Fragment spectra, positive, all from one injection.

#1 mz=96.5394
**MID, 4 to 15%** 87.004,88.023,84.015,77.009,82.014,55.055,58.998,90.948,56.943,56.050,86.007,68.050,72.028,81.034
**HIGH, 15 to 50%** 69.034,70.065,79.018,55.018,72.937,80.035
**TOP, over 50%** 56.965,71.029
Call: Formula: undetermined. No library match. It comes off at 24 s.

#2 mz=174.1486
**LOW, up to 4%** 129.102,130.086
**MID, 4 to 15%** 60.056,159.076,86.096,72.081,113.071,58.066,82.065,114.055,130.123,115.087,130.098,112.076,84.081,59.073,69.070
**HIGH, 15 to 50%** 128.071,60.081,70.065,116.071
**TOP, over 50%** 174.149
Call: Ion formula C9H20NO2+; adduct and structure open. Confidence 0.95. It comes off at 30 s.
Fragment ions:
58.066 = C3H8N+
60.081 = C3H10N+
69.070 = C5H9+
70.065 = C4H8N+
72.081 = C4H10N+
82.065 = C5H8N+
84.081 = C5H10N+
86.096 = C5H12N+
112.076 = C6H10NO+
116.071 = C5H10NO2+
130.086 = C6H12NO2+
130.123 = C7H16NO+
174.149 = C9H20NO2+ (precursor)

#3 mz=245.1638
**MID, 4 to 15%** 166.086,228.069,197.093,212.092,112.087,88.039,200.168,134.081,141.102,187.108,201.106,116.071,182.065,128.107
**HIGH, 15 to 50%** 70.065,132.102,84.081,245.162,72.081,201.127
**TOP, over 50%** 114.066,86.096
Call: Small ions: 86.096 C5H12N+, 84.081 C5H10N+, 72.081 C4H10N+, 70.065 C4H8N+. Formula: undetermined. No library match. It comes off at 59 s.

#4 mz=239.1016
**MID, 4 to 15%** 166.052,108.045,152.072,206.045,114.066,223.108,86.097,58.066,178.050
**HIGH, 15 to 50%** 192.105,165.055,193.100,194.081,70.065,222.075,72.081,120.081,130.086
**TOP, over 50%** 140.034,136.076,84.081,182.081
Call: [M+H]+ of C11H14N2O4; a weak lead is Gly-Tyr, NCC(=O)NC(Cc1ccc(O)cc1)C(=O)O or something close to it. Likely class: Carboxylic acids and derivatives. Confidence 0.56. It comes off at 33 s.
Candidates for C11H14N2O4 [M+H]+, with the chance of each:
Gly-Tyr, NCC(=O)NC(Cc1ccc(O)cc1)C(=O)O 0.56
something else 0.44
Fragment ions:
58.066 = C3H8N+
70.065 = C4H8N+
72.081 = C4H10N+
84.081 = C5H10N+
86.097 = C5H12N+
108.045 = C6H6NO+
120.081 = C8H10N+
130.086 = C6H12NO2+
136.076 = C8H10NO+
140.034 = C6H6NO3+
165.055 = C9H9O3+
178.050 = C9H8NO3+
182.081 = C9H12NO3+
194.081 = C10H12NO3+
222.075 = C11H12NO4+

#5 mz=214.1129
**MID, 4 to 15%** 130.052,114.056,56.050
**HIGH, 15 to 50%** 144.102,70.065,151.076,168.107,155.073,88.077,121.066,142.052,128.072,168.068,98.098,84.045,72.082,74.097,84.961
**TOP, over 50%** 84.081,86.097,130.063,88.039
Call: Mass differences fit CH2O2 to 168.107. Small ions: 98.098 C6H12N+, 74.097 C4H12N+, 72.082 C4H10N+, 56.050 C3H6N+. Formula: undetermined. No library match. It comes off at 64 s.

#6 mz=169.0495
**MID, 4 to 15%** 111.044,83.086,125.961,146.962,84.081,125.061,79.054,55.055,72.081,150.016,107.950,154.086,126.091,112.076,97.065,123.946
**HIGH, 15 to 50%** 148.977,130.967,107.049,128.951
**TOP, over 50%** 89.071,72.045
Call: Small ions: 125.061 C7H9O2+, 89.071 C3H9N2O+, 79.054 C6H7+, 55.055 C4H7+. Formula: undetermined. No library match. It comes off at 53 s.

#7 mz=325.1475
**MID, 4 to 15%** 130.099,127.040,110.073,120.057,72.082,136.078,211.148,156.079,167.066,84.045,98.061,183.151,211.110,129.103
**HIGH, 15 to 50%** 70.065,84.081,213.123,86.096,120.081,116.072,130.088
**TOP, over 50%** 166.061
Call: Ion formula probably C14H21N4O5+. Likely class: Carboxylic acids and derivatives. Confidence 0.66. It comes off at 64 s.
Fragment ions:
70.065 = C4H8N+
72.082 = C4H10N+
84.045 = C4H6NO+
84.081 = C5H10N+
86.096 = C5H12N+
98.061 = C5H8NO+
120.081 = C8H10N+
129.103 = C6H13N2O+
166.061 = C7H8N3O2+
213.123 = C10H17N2O3+

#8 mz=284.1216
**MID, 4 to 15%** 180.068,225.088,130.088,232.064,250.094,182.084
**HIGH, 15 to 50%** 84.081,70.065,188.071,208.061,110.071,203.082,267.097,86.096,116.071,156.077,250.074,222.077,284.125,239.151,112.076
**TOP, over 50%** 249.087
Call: Likely calcium adduct ion: CaC9H26NO4S+. Confidence 0.51. It comes off at 55 s.

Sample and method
Sample origin: Mus musculus
Acquired on: Q-Exactive
Preparation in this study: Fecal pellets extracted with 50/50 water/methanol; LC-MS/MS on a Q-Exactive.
Genotype: LDLR knockout
Dose: 4 weeks
Material: feces
Time: collection 1
Extract: 50/50 water/methanol
Treatment: room air control
Cage: 12
Latitude and longitude as deposited: 32.84 N, 117.26 W
Medium: high-fat diet
Setting: On counter
Title: Mouse Fecal Metabolites
